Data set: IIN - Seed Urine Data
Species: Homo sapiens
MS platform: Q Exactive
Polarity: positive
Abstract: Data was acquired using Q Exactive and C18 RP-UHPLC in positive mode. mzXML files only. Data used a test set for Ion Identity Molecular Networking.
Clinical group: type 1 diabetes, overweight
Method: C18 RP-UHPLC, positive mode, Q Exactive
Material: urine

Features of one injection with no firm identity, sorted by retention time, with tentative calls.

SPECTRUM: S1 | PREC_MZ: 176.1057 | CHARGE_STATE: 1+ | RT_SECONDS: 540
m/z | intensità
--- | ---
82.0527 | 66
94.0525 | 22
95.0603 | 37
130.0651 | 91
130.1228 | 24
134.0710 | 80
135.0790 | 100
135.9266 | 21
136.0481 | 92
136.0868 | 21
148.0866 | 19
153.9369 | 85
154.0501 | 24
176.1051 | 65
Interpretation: Best ion formula, uncertain: C11H14NO+. This spectrum alone may not be enough to confirm it.

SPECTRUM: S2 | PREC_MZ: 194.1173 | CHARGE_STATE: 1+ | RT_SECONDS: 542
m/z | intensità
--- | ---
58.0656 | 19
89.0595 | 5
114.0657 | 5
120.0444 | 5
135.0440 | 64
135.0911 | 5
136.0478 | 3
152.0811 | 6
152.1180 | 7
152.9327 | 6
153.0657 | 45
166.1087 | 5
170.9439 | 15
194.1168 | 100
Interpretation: Ion C11H16NO2+, likely [M+H]+ of C11H15NO2; structure open. Confidence 0.90.
Peak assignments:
58.0656 C3H8N+
120.0444 C7H6NO+
135.0440 C8H7O2+
194.1168 C11H16NO2+ precursor

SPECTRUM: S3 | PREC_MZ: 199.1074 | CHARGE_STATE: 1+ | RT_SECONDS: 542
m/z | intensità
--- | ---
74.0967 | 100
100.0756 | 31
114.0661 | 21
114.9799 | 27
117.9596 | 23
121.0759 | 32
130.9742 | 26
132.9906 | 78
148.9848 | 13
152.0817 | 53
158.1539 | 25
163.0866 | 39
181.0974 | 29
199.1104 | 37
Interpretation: Ion C9H15N2O3+, likely [M+H]+ of C9H14N2O3; structure open.
